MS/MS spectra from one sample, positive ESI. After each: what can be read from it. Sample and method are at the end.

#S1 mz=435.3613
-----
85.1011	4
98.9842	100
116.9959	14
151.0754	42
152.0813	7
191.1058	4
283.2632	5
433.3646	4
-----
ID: Tentatively Tris(2-ethylhexyl)phosphate, CCCCC(CC)COP(=O)(OCC(CC)CCCC)OCC(CC)CCCC or a related isomer (C24H51O4P, [M+H]+). This scan alone may not settle the call. Estimated probability 0.59. Elutes at 436 s.
Chance of each structure for C24H51O4P [M+H]+: Tris(2-ethylhexyl)phosphate, CCCCC(CC)COP(=O)(OCC(CC)CCCC)OCC(CC)CCCC (35%); trioctyl phosphate, CCCCCCCCOP(=O)(OCCCCCCCC)OCCCCCCCC (3%); didodecyl hydrogen phosphate, CCCCCCCCCCCCOP(=O)(O)OCCCCCCCCCCCC (3%); other (59%)
Annotated peaks: 98.9842: H4O4P+

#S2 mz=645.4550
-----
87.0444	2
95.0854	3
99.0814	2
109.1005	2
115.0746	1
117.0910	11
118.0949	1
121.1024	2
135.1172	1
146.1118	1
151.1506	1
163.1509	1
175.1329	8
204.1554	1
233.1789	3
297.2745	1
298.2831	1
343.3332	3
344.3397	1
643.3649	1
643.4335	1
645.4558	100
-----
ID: Ion formula probably C33H66NaO10+. Another ion of the same compound would help confirm this. Estimated probability 0.71. Elutes at 427 s.
Annotated peaks: 645.4558: precursor; 175.1329: C9H19O3+; 135.1172: C10H15+; 117.0910: C6H13O2+; 115.0746: C6H11O2+; 109.1005: C8H13+; 99.0814: C6H11O+; 95.0854: C7H11+; 87.0444: C4H7O2+

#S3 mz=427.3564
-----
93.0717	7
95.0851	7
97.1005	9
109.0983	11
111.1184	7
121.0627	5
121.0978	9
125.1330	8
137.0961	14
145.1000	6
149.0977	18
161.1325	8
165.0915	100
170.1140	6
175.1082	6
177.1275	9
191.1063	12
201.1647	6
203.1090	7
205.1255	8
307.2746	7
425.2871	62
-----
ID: Fragments with one fitting formula: 161.1325 C12H17+, 125.1330 C9H17+, 97.1005 C7H13+, 95.0851 C7H11+. No formula scored well. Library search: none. Elutes at 401 s.

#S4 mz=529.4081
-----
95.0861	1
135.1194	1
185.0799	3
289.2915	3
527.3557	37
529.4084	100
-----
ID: Ion formula probably C28H58NaO7+. Another ion of the same compound would help confirm this. Elutes at 439 s.

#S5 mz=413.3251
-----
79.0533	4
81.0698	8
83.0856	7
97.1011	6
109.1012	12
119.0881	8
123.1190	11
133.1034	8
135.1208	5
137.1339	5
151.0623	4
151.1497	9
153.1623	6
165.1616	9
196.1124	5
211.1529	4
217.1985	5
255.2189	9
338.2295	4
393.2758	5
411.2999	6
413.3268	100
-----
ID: Ion formula probably C24H45O5+. This scan alone may not settle the call. Elutes at 397 s.

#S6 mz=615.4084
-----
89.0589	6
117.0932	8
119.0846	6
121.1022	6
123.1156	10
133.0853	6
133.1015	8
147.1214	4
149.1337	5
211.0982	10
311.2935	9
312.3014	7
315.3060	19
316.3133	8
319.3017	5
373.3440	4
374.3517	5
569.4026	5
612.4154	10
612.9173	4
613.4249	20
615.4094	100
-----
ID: Ion formula probably C29H55N6O8+. The call may need more than this one scan. Estimated probability 0.59. Elutes at 438 s.
Annotated peaks: 615.4094: precursor; 569.4026: C28H53N6O6+; 374.3517: C24H44N3+; 373.3440: C21H45N2O3+; 316.3133: C23H40+•; 315.3060: C23H39+; 312.3014: C18H38N3O+; 211.0982: C12H11N4+; 133.1015: C10H13+; 121.1022: C9H13+

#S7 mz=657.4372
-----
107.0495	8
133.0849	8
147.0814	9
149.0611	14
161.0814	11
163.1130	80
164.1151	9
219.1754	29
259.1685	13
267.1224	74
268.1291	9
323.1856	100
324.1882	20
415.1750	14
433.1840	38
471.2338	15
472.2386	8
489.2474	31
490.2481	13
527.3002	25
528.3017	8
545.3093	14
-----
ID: Tentatively CC(C)(C)c1cc(CCC(=O)OCC(CO)(CO)COC(=O)CCc2cc(C(C)(C)C)c(O)c(C(C)(C)C)c2)cc(C(C)(C)C)c1O (C39H60O8, [M+H]+). Estimated probability 0.62. Elutes at 396 s.
Chance of each structure for C39H60O8 [M+H]+: CC(C)(C)c1cc(CCC(=O)OCC(CO)(CO)COC(=O)CCc2cc(C(C)(C)C)c(O)c(C(C)(C)C)c2)cc(C(C)(C)C)c1O (62%); CC(C)(C)c1cc(CCC(=O)OCC(C)(COC(=O)CCc2cc(C(C)(C)C)c(O)c(C(C)(C)C)c2)C(O)O)cc(C(C)(C)C)c1O (7%); other (31%)
Annotated peaks: 545.3093: C31H45O8+; 527.3002: C31H43O7+; 489.2474: C27H37O8+; 433.1840: C23H29O8+; 415.1750: C23H27O7+; 323.1856: C18H27O5+; 267.1224: C14H19O5+; 259.1685: C17H23O2+; 219.1754: C15H23O+; 161.0814: C7H13O4+; 147.0814: C10H11O+; 107.0495: C7H7O+

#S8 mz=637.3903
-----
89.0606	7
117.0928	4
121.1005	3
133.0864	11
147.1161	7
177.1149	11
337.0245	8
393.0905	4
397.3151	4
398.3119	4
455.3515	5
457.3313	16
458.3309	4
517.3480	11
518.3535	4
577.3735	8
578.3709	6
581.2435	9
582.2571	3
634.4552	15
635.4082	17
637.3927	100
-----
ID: Fragments with one fitting formula: 133.0864 C6H13O3+, 121.1005 C9H13+, 89.0606 C4H9O2+. No formula scored well. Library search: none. Elutes at 402 s.

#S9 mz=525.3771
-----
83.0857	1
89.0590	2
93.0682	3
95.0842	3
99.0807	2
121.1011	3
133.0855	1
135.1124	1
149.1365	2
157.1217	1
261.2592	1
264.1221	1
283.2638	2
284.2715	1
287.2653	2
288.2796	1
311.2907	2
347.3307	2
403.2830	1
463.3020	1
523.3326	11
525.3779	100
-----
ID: Composition C28H54NaO7+; not identified further. Another ion of the same compound would help confirm this. Elutes at 424 s.

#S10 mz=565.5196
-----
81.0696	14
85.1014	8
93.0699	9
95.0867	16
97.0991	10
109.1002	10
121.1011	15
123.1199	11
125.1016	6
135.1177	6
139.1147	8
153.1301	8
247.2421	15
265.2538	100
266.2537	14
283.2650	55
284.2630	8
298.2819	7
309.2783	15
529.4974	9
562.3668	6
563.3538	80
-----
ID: Composition C36H69O4+; not identified further. Elutes at 427 s.

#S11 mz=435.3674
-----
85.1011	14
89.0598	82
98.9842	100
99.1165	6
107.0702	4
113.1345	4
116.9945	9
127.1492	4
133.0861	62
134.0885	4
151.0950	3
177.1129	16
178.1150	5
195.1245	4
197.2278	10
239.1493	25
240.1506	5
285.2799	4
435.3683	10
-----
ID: Composition C24H51O6+; not identified further. Likely class: Organooxygen compounds. Estimated probability 1.00. Elutes at 394 s.
Annotated peaks: 435.3683: precursor; 285.2799: C18H37O2+; 239.1493: C10H23O6+; 99.1165: C7H15+; 85.1011: C6H13+

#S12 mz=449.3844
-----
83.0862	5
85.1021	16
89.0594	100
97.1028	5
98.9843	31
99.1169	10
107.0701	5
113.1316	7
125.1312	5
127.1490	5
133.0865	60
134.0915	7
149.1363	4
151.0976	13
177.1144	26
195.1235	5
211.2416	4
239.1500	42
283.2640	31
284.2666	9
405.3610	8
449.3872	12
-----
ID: Tentatively CCCCCCCCCCCCCCCOCCOCCOCCOCCOCCO or a related isomer (C25H52O6, [M+H]+). Likely class: Organooxygen compounds. Estimated probability 0.52. Elutes at 418 s.
Chance of each structure for C25H52O6 [M+H]+: CCCCCCCCCCCCCCCOCCOCCOCCOCCOCCO (23%); other (77%)
Annotated peaks: 449.3872: precursor; 239.1500: C10H23O6+; 211.2416: C15H31+; 195.1235: C8H19O5+; 151.0976: C6H15O4+; 127.1490: C9H19+; 107.0701: C4H11O3+; 99.1169: C7H15+; 85.1021: C6H13+; 83.0862: C6H11+

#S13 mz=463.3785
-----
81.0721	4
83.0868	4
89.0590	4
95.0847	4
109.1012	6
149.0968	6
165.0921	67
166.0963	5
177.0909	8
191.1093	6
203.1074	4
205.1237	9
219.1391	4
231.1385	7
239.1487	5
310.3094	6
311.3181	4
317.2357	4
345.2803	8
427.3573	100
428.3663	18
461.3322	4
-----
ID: Tentatively Cc1c(C)c2c(c(C)c1O)CCC(C)(CCCC(C)CCCC(C)(O)CCCC(C)(C)O)O2 or a related isomer (C29H50O4, [M+H]+). Likely class: Prenol lipids. Estimated probability 0.51. Elutes at 401 s.
Chance of each structure for C29H50O4 [M+H]+: Cc1c(C)c2c(c(C)c1O)CCC(C)(CCCC(C)CCCC(C)(O)CCCC(C)(C)O)O2 (37%); CC1=C(C)C(=O)C(CCC(C)(O)CCCC(C)CCCC(C)CCCC(C)(C)O)=C(C)C1=O (10%); Cc1c(C)c2c(c(C)c1O)CCC(C)(CCCC(C)CC(O)CC(C)CCCC(C)(C)O)O2 (9%); Cc1c(C)c2c(c(C)c1O)CC(O)C(C)(CCCC(C)CCCC(C)CCCC(C)CO)O2 (in silico) (4%); other (40%)
Annotated peaks: 428.3663: C29H48O2+•; 427.3573: C29H47O2+; 345.2803: C23H37O2+; 231.1385: C15H19O2+; 219.1391: C14H19O2+; 203.1074: C13H15O2+; 177.0909: C11H13O2+; 165.0921: C10H13O2+; 149.0968: C10H13O+; 109.1012: C8H13+

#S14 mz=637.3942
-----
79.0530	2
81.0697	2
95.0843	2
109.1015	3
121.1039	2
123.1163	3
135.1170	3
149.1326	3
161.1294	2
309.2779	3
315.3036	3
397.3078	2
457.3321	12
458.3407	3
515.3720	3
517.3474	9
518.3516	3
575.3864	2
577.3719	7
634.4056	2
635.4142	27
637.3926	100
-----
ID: Mass differences fit C2H4O2 to 577.3719, C6H12O6 to 457.3321. Fragments with one fitting formula: 149.1326 C11H17+, 135.1170 C10H15+, 123.1163 C9H15+, 109.1015 C8H13+, 81.0697 C6H9+. No formula scored well. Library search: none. Elutes at 422 s.

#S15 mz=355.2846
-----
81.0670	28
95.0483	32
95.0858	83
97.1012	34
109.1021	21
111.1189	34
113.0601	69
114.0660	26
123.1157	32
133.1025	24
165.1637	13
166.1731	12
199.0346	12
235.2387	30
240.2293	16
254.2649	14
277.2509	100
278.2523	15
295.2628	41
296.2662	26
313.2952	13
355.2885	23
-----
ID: Ion formula probably C21H39O4+. Elutes at 401 s.

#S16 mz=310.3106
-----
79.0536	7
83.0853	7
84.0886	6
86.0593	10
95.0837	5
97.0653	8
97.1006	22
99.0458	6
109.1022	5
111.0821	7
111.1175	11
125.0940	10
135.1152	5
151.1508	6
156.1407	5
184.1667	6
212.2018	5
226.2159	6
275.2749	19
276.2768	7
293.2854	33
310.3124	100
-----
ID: Likely the lipid FA 20:1 amide (C20H39NO, [M+H]+). Estimated probability 0.75. Elutes at 430 s.
Annotated peaks: 310.3124: precursor; 293.2854: C20H37O+; 275.2749: C20H35+; 226.2159: C14H28NO+; 212.2018: C13H26NO+; 111.1175: C8H15+; 109.1022: C8H13+; 97.1006: C7H13+; 97.0653: C6H9O+; 86.0593: C4H8NO+; 83.0853: C6H11+; 79.0536: C6H7+

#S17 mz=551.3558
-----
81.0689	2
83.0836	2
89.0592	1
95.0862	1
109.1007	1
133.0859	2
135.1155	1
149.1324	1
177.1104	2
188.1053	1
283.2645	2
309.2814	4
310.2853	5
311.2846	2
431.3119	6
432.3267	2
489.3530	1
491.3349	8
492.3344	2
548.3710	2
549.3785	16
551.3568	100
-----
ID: Ion formula probably C29H52NaO8+. Elutes at 422 s.

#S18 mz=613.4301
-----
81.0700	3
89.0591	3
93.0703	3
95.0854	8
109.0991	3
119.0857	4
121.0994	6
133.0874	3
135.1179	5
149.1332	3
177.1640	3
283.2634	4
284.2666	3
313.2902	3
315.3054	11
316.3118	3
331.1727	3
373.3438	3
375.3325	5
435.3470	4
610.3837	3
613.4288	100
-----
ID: Fragments with one fitting formula: 149.1332 C11H17+, 119.0857 C9H11+, 95.0854 C7H11+, 93.0703 C7H9+, 89.0591 C4H9O2+, 81.0700 C6H9+. No formula scored well. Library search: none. Elutes at 421 s.

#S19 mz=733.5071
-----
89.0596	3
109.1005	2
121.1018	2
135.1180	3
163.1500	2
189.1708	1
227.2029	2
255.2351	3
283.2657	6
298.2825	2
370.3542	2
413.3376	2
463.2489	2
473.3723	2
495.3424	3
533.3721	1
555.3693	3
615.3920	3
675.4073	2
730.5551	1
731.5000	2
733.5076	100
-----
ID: Fragments with one fitting formula: 121.1018 C9H13+, 109.1005 C8H13+, 89.0596 C4H9O2+. No formula scored well. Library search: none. Elutes at 425 s.

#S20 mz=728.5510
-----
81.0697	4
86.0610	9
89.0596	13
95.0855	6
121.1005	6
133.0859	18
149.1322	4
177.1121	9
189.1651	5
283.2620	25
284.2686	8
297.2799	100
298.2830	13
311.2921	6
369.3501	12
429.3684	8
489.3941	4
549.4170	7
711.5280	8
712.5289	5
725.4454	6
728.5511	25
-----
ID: Fragments with one fitting formula: 121.1005 C9H13+, 95.0855 C7H11+, 89.0596 C4H9O2+. No formula scored well. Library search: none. Elutes at 431 s.

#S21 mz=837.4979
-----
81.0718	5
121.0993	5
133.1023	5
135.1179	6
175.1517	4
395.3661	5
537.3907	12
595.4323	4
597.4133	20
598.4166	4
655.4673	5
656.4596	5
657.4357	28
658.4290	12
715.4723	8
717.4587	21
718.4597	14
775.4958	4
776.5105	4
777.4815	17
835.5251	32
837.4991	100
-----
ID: Mass differences fit C6H12O6 to 657.4357. No formula scored well. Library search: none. Elutes at 433 s.

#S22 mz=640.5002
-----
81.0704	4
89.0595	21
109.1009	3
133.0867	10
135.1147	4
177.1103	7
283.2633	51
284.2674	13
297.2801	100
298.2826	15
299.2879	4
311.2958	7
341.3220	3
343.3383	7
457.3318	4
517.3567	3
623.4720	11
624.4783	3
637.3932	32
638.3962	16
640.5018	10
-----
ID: Ion C33H70NO10+, likely [M+NH4]+ of C33H66O10; structure open. Estimated probability 0.82. Elutes at 434 s.
Chance of each structure for C33H66O10 [M+NH4]+: CCCCCCCCCCCCCCCCC(=O)OCCOCCOCCOCCOCCOCCOCCOCCO (in silico) (20%); other (80%)
Annotated peaks: 640.5018: precursor; 623.4720: C33H67O10+; 311.2958: C20H39O2+; 297.2801: C19H37O2+; 283.2633: C18H35O2+; 133.0867: C6H13O3+; 89.0595: C4H9O2+

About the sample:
Species: Homo sapiens
Instrument: maXis
Material: feces (swab extract)
Extract: 90% ethanol
Method: RP C18 LC-MS/MS positive, maXis qTOF
Dataset: AMG 500 antibiotics 09222016
